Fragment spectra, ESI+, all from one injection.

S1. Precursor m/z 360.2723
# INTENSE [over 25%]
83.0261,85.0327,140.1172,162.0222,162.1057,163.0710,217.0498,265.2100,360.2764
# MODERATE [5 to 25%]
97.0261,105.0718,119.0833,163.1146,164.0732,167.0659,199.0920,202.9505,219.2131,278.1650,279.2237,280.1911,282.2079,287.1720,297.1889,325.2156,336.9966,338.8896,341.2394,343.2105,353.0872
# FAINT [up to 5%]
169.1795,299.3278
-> Tentative composition C19H38NO5+. This scan alone may not settle the call. Some main peaks are unassigned, so the spectrum may be mixed. Eluted at 265 s.

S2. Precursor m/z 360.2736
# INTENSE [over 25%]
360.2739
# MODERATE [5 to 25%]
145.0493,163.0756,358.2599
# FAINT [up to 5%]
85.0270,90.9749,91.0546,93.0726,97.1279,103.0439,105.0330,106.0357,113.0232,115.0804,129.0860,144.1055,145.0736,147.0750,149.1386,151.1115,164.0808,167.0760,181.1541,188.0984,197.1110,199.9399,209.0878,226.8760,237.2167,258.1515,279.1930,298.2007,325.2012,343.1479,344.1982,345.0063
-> Tentative composition C19H38NO5+. This scan alone may not settle the call. Eluted at 268 s.

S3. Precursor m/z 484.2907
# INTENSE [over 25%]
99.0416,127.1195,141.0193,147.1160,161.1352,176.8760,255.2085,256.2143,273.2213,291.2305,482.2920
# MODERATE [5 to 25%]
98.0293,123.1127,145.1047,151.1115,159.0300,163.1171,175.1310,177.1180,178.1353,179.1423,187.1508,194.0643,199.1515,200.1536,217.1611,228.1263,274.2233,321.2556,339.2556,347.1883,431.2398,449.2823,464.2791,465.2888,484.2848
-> [M+NH4]+ of C25H38O8; a weak lead is Androsterone glucuronide, CC12CCC3C(CCC4CC(OC5OC(C(=O)O)C(O)C(O)C5O)CCC43C)C1CCC2=O or something close to it. Some main peaks are unassigned, so the spectrum may be mixed. Eluted at 268 s.

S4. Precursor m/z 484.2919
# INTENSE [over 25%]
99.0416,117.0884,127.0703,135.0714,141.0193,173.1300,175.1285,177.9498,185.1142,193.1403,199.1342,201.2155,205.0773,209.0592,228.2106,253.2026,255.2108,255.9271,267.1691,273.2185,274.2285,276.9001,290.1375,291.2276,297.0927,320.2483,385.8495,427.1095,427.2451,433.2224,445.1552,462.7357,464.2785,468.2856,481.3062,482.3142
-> Tentative composition C25H42NO8+. Some main peaks are unassigned, so the spectrum may be mixed. Eluted at 270 s.

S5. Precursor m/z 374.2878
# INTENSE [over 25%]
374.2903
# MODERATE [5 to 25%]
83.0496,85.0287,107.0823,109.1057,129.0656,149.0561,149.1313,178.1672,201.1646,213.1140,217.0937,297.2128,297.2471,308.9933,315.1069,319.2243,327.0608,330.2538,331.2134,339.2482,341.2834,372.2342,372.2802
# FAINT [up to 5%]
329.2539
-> Precursor loses H2O + NH3 to 339.2482. By mass alone: 85.0287 C4H5O2+. Eluted at 277 s.

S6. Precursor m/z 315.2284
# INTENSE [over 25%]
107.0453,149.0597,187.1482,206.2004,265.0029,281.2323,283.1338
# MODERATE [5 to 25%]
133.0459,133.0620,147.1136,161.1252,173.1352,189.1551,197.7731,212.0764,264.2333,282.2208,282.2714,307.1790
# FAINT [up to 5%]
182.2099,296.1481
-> Tentative composition C16H31N2O4+. This scan alone may not settle the call. Some main peaks are unassigned, so the spectrum may be mixed. Eluted at 283 s.

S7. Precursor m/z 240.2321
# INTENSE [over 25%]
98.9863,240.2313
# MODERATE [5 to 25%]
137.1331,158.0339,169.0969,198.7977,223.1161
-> Tentative composition C15H30NO+. Possibly formed in the source. Eluted at 288 s.

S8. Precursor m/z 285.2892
# INTENSE [over 25%]
240.2312 [C15H30NO+ loss of C2H7N],285.2897 [C17H37N2O+ (precursor)]
# MODERATE [5 to 25%]
179.0679,183.1745 [C12H23O+ loss of C5H14N2],221.0570,241.2314,242.2429,246.0884,266.9026
# FAINT [up to 5%]
134.8450,240.1404
-> Ion C17H37N2O+, likely [M+H]+ of C17H36N2O; structure open. This scan alone may not settle the call. Eluted at 290 s.
Structure candidates for C17H36N2O [M+H]+, most likely first: 0.15 N-[3-(Dimethylamino)propyl]dodecanamide, CCCCCCCCCCCC(=O)NCCCN(C)C; 0.85 none of these

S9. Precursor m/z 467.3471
# INTENSE [over 25%]
257.1859 [C13H25N2O3+],414.2986 [C26H40NO3+ loss of 2 H2O + NH3],415.3029,432.3097 [C26H42NO4+ loss of H2O + NH3],450.3235 [C26H44NO5+ loss of NH3]
# MODERATE [5 to 25%]
91.0565,125.0970 [C8H13O+],137.1321 [C10H17+],157.1081,158.0814 [C7H12NO3+],161.0894,161.1342,162.1386,163.1045,175.1131 [C12H15O+],175.1499,177.1339,189.1524,202.1668,215.1924,226.1486,231.1856 [C15H23N2+],251.1427 [C18H19O+],260.1005,290.9168,318.1988,321.2625 [C17H37O5+ loss of C9H10N2],332.2180,339.2633 [C19H35N2O3+ loss of C7H12O2],375.1435,387.9218,395.2701,414.1772,417.3023,433.3145,451.3261
-> Ion C26H47N2O5+, likely [M+NH4]+ of C26H43NO5; structure open. Class: Steroids and steroid derivatives. Eluted at 294 s.
Structure candidates for C26H43NO5 [M+NH4]+, most likely first: 0.30 glycodeoxycholic acid, CC(CCC(=O)NCC(=O)O)C1CCC2C3CCC4CC(O)CCC4(C)C3CC(O)C12C; 0.08 Glycohyodeoxycholic acid, CC(CCC(=O)NCC(=O)O)C1CCC2C3CC(O)C4CC(O)CCC4(C)C3CCC12C; 0.62 none of these

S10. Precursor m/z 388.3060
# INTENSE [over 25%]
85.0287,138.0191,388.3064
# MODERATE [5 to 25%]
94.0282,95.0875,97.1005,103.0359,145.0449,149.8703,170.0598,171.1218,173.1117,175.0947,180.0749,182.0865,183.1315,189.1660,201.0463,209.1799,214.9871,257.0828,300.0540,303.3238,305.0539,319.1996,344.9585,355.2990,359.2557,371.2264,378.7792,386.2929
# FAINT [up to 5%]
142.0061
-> Tentative composition C21H42NO5+. Some main peaks are unassigned, so the spectrum may be mixed. Eluted at 298 s.

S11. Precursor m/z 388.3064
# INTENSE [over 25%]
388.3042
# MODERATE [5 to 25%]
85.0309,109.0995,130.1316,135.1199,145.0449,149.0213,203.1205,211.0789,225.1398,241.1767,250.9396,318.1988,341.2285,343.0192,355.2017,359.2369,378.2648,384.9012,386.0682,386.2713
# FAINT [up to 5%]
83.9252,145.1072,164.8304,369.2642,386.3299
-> Tentative composition C21H42NO5+. This scan alone may not settle the call. Eluted at 300 s.

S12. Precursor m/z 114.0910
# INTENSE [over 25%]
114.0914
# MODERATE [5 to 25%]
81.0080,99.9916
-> Tentative composition C6H12NO+. This scan alone may not settle the call. Eluted at 309 s.

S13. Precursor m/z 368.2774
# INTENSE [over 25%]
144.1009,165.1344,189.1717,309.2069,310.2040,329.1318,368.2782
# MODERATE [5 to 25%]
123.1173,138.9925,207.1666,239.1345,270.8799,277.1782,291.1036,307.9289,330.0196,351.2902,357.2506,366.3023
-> Tentative composition C21H38NO4+. This scan alone may not settle the call. Eluted at 309 s.

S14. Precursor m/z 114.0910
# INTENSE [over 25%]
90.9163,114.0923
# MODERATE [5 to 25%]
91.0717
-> Tentative composition C6H12NO+. This scan alone may not settle the call. Eluted at 310 s.

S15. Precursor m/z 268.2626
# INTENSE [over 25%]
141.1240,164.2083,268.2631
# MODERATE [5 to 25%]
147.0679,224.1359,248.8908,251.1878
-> Tentative composition C17H34NO+. This scan alone may not settle the call. Eluted at 323 s.

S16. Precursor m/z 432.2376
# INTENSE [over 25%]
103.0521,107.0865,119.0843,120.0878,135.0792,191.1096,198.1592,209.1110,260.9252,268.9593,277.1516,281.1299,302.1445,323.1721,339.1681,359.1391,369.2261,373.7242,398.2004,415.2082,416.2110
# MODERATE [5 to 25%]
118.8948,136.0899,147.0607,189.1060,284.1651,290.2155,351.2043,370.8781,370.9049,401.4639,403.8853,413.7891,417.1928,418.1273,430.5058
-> Ion formula C24H34NO6+; adduct and structure open. This scan alone may not settle the call. Some main peaks are unassigned, so the spectrum may be mixed. Eluted at 324 s.

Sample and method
Organism: Homo sapiens
Instrument: maXis
Study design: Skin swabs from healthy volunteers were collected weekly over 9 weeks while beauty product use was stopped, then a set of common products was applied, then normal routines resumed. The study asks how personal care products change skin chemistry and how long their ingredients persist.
This injection: time: week 9; method: C18 positive ESI, maXis Q-TOF; material: skin swab, Armpit; treatment: personal products resumed; clinical group: healthy
Data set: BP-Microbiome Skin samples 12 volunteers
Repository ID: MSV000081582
